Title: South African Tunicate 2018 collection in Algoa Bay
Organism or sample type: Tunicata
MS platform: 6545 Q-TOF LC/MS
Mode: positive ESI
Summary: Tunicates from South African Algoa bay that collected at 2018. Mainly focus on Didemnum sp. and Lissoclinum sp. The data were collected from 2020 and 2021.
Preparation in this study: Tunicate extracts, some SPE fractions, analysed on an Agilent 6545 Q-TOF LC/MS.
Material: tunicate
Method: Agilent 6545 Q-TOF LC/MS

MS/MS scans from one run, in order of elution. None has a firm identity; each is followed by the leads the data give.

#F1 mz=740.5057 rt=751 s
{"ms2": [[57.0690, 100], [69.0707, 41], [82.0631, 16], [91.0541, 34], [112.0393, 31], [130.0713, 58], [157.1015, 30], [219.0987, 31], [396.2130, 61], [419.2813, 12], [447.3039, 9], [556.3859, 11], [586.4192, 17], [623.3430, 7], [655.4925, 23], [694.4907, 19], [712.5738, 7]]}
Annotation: Fragments with one fitting formula: 157.1015 C12H13+, 112.0393 C5H6NO2+, 91.0541 C7H7+, 69.0707 C5H9+, 57.0690 C4H9+. No formula scored well. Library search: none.

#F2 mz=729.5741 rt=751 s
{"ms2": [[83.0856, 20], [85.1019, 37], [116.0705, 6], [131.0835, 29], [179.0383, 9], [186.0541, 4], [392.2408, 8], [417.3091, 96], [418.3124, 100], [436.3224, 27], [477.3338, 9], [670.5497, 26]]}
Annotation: Fragments with one fitting formula: 116.0705 C5H10NO2+, 85.1019 C6H13+, 83.0856 C6H11+. No formula scored well. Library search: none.

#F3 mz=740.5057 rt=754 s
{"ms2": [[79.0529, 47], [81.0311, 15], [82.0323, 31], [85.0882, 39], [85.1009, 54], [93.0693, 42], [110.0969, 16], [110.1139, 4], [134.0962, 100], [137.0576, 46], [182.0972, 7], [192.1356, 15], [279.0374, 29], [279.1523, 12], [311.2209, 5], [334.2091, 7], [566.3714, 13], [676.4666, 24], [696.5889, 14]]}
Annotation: Fragments with one fitting formula: 134.0962 C9H12N+, 110.0969 C7H12N+, 93.0693 C7H9+, 85.1009 C6H13+. No formula scored well. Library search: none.

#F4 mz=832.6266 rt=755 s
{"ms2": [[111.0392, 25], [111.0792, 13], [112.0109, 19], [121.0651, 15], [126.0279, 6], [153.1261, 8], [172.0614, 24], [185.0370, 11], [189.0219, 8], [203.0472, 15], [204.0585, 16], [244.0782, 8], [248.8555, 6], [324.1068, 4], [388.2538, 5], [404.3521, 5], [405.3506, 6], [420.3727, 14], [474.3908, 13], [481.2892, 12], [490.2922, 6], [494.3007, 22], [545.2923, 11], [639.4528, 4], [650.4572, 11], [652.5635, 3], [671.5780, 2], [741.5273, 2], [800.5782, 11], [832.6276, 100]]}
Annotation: Precursor loses C6H12O6 to 652.5635. Fragments with one fitting formula: 121.0651 C8H9O+. No formula scored well. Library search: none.

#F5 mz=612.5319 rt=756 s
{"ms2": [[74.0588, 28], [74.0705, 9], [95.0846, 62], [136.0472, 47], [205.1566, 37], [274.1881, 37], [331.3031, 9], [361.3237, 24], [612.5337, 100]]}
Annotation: Fragments with one fitting formula: 95.0846 C7H11+, 74.0705 C2H8N3+. No formula scored well. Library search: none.

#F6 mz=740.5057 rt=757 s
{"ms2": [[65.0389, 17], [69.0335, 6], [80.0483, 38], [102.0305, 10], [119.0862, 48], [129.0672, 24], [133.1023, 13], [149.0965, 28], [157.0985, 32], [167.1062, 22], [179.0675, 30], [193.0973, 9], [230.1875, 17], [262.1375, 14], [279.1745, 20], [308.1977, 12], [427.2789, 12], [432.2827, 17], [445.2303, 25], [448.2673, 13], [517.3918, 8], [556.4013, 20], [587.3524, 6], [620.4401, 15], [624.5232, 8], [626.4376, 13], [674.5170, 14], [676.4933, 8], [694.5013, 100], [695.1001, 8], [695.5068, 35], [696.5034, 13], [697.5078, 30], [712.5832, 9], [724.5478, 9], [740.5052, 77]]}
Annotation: Precursor loses CH2O2 to 694.5013. Fragments with one fitting formula: 149.0965 C10H13O+, 119.0862 C9H11+, 65.0389 C5H5+. No formula scored well. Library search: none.

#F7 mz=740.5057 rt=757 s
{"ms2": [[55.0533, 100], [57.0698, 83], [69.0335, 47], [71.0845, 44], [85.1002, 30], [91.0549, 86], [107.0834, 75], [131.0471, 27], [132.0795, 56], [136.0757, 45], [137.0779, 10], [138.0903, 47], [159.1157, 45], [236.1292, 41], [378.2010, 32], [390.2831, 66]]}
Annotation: Fragments with one fitting formula: 136.0757 C8H10NO+, 91.0549 C7H7+, 85.1002 C6H13+, 69.0335 C4H5O+, 57.0698 C4H9+, 55.0533 C4H7+. No formula scored well. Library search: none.

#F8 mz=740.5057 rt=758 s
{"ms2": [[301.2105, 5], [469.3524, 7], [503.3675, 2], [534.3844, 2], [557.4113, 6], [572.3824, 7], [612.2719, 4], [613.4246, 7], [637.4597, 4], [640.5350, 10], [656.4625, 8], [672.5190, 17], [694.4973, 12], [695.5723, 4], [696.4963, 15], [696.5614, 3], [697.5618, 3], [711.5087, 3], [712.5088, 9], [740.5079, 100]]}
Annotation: Precursor loses CO to 712.5088, CH2O2 to 694.4973. No formula scored well. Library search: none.

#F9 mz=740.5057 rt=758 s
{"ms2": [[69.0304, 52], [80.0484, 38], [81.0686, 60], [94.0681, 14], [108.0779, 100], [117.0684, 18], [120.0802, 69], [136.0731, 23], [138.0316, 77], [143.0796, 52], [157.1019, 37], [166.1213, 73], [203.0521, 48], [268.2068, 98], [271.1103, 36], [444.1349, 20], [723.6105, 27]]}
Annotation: Fragments with one fitting formula: 157.1019 C12H13+, 120.0802 C8H10N+. No formula scored well. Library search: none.

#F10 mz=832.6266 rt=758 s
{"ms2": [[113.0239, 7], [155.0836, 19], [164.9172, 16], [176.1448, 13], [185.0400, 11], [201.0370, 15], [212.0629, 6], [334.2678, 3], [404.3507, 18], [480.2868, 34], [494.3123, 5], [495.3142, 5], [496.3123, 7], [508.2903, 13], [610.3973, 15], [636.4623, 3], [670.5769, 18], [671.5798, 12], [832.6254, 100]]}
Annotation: Tentative composition C47H87NNaO9+.
Peak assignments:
  113.0239 C5H5O3+
  201.0370 C6H10NaO6+
  494.3123 C27H44NO7+
  508.2903 C25H43NNaO8+
  636.4623 C37H64O8+•
  671.5798 C40H79O7+
  832.6254 C47H87NNaO9+ (precursor)

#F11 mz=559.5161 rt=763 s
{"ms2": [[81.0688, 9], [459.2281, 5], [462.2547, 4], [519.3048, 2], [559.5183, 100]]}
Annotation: Composition C34H68N2NaO2+; not identified further. Another ion of the same compound would help confirm this.

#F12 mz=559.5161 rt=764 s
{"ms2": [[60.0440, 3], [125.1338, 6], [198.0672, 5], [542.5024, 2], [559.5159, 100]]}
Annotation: Composition C34H68N2NaO2+; not identified further. Another ion of the same compound would help confirm this.

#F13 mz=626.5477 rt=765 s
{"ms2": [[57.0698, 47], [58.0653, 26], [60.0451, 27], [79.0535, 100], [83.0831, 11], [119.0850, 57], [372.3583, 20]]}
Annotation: Fragments with one fitting formula: 119.0850 C9H11+, 79.0535 C6H7+, 60.0451 C2H6NO+, 58.0653 C3H8N+, 57.0698 C4H9+. Ranked ion formulas (unconfirmed): C41H72NO3+, score 0.15. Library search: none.

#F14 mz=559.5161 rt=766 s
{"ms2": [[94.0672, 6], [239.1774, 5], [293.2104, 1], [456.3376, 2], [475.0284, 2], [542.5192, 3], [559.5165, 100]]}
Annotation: Tentative composition C34H68N2NaO2+. Another ion of the same compound would help confirm this.

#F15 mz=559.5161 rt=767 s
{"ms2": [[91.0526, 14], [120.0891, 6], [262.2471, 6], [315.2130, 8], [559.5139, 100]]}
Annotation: [M+Na]+ of C34H68N2O2; a weak lead is N-[2-(hexadecanoylamino)ethyl]hexadecanamide, CCCCCCCCCCCCCCCC(=O)NCCNC(=O)CCCCCCCCCCCCCCC or something close to it. Another ion of the same compound would help confirm this.

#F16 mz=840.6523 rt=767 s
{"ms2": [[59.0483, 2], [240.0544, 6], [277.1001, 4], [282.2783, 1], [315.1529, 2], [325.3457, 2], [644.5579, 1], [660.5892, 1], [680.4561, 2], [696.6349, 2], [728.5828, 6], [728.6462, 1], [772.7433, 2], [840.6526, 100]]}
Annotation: Precursor loses C6H12O6 to 660.5892. Fragments with one fitting formula: 59.0483 C3H7O+. No formula scored well. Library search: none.
